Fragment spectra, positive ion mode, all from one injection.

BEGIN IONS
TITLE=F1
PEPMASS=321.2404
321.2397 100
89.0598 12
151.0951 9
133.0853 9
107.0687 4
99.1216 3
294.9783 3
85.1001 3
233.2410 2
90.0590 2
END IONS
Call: Best ion formula, uncertain: C18H34NaO3+. Another ion of the same compound would help confirm this. tR 334 s.

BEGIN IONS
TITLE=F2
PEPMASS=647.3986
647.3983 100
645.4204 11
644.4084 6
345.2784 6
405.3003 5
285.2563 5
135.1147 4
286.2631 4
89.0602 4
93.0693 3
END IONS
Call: Low-mass fragments fit 93.0693 C7H9+. tR 337 s.

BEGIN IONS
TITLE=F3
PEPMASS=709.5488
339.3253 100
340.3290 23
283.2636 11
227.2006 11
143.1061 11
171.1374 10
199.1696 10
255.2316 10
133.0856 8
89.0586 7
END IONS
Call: Low-mass fragments fit 171.1374 C10H19O2+, 143.1061 C8H15O2+, 133.0856 C6H13O3+. tR 476 s.

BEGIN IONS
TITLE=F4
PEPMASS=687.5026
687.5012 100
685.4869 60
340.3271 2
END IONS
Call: Best ion formula, uncertain: C36H72NaO10+. Another ion of the same compound would help confirm this. tR 479 s.

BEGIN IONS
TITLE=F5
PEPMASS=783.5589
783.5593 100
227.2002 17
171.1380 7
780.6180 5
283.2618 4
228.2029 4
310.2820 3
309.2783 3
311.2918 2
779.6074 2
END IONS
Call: Unassigned. tR 506 s.

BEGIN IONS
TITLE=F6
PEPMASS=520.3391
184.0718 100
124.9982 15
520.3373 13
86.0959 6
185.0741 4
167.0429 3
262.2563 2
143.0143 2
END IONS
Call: Likely the lipid LPC 18:2 (C26H50NO7P, [M+H]+). (p = 0.82). tR 698 s.
Annotated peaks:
520.3373 = C26H51NO7P+ precursor
184.0718 = C5H15NO4P+
124.9982 = C2H6O4P+
86.0959 = C5H12N+

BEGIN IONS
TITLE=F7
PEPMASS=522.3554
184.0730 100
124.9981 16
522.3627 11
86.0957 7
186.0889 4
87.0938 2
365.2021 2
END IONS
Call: Composition C26H53NO7P+; not identified further. Class: Glycerophospholipids. A better scan would help confirm this. (p = 0.97). tR 709 s.
Annotated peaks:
184.0730 = C5H15NO4P+
86.0957 = C5H12N+

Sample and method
Organism or sample type: Homo sapiens
Instrument: maXis
Preparation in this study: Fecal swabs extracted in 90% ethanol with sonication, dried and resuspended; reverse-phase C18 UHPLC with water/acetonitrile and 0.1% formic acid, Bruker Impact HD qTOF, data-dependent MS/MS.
Extract: 90% ethanol
Material: feces (swab extract)
Title: AMG 500 09202016
Repository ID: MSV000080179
